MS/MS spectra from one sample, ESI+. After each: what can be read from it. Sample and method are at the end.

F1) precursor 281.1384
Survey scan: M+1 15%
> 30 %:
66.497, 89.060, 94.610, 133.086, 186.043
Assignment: Ion formula probably C15H21O5+. (p = 0.82). Elutes at 0.8 min. Energy setting: 30.
Peak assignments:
  89.060: C4H9O2+
  133.086: C6H13O3+

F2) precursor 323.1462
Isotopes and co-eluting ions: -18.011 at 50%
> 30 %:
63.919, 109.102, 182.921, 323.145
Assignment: Ion formula probably C15H24NaO6+. Another ion of the same compound would help confirm this. Elutes at 0.8 min. Energy setting: 30.

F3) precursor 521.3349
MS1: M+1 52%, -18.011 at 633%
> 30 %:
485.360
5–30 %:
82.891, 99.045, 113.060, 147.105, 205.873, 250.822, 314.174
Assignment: Ion formula probably C22H50NO12+. What was isolated is the M+1 isotope of that ion. Elutes at 0.8 min. Energy setting: 30.

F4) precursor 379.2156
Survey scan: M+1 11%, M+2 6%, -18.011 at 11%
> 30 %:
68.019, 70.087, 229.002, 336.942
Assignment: Ion formula C17H32NO8+; adduct and structure open. What was isolated is the M+1 isotope of that ion. Elutes at 0.1 min. Energy setting: 30.

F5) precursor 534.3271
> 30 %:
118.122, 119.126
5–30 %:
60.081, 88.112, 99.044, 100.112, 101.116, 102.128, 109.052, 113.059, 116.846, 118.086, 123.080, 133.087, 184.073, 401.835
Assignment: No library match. No formula scored well. By mass alone: 118.122 C6H16NO+, 118.086 C5H12NO2+, 100.112 C6H14N+, 99.044 C5H7O2+, 88.112 C5H14N+, 60.081 C3H10N+. The spectrum may be mixed. Elutes at 0.7 min. Energy setting: 30.

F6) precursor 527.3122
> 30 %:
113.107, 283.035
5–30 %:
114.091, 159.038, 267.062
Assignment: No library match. No formula scored well. By mass alone: 114.091 C6H12NO+, 113.107 C6H13N2+. Elutes at 0.8 min. Energy setting: 30.

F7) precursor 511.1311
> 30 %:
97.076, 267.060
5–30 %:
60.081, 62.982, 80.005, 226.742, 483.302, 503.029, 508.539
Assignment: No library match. No formula scored well. By mass alone: 97.076 C5H9N2+, 60.081 C3H10N+. The spectrum may be mixed. Elutes at 0.8 min. Energy setting: 30.

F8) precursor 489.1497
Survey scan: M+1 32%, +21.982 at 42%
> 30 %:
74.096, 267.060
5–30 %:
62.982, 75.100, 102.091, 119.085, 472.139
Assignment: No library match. No formula scored well. By mass alone: 119.085 C9H11+, 102.091 C5H12NO+, 74.096 C4H12N+. Elutes at 0.8 min. Energy setting: 30.

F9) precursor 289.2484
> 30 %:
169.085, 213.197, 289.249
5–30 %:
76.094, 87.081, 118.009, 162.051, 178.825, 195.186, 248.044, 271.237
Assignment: Ion formula C15H33N2O3+; adduct and structure open. Another ion of the same compound would help confirm this. The spectrum may be mixed. Elutes at 0.9 min. Energy setting: 30.

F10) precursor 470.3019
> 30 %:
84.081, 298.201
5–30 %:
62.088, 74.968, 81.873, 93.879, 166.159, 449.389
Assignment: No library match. No formula scored well. By mass alone: 166.159 C11H20N+, 84.081 C5H10N+. Possible markers: 84.081 (lysine or pipecolate immonium). Elutes at 0.7 min. Energy setting: 30.

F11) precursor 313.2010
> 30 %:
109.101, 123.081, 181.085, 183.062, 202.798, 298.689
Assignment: Tentatively Arteether, CCOC1OC2OC3(C)CCC4C(C)CCC(C1C)C24OO3 (C17H28O5, [M+H]+). (p = 0.64) The spectrum may be mixed. Elutes at 0.1 min. Energy setting: 30.
Structure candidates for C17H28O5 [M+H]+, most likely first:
  Arteether, CCOC1OC2OC3(C)CCC4C(C)CCC(C1C)C24OO3 64%
  none of these 36%
Peak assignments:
  109.101: C8H13+
  123.081: C8H11O+
  181.085: C10H13O3+

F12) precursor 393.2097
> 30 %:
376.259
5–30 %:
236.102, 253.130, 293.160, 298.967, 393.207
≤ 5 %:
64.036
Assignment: Ion formula probably C16H34NaO9+. Another ion of the same compound would help confirm this. Much of the strong signal is not assigned to this ion. Elutes at 0.8 min. Energy setting: 30.

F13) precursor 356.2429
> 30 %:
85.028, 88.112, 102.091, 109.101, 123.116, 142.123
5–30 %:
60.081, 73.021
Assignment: Ion formula probably C19H34NO5+. (p = 0.79) The spectrum may be mixed. Elutes at 1.1 min. Energy setting: 30.
Peak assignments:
  60.081: C3H10N+
  85.028: C4H5O2+
  88.112: C5H14N+
  102.091: C5H12NO+
  109.101: C8H13+
  123.116: C9H15+
  142.123: C8H16NO+

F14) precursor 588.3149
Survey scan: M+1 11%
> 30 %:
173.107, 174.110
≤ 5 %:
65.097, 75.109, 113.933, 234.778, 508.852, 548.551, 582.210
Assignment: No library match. Formula candidates: C26H47N5O8P+ (61% of fragment height). By mass alone: 173.107 C11H13N2+. Elutes at 0.9 min. Energy setting: 30.

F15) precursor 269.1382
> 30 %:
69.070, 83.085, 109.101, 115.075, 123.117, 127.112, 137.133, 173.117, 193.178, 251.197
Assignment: Ion formula probably C14H21O5+. (p = 0.65). Elutes at 1.2 min. Energy setting: 30.
Peak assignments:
  69.070: C5H9+
  83.085: C6H11+
  109.101: C8H13+
  115.075: C6H11O2+
  123.117: C9H15+
  127.112: C8H15O+
  137.133: C10H17+
  173.117: C9H17O3+ (loss of C5H4O2)

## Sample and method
Source: Caenorhabditis elegans
Mass spectrometer: Thermo Orbitrap ID-X Tribrid
Run details: method: positive mode lipidomics, C18; medium: NGM plates with OP50, 51 mM NaCl; genotype: osm-8(dr170) mutant; material: whole worms (day 1 adults); time: day 1 adult; sample source: C.Elegans tissue
Project: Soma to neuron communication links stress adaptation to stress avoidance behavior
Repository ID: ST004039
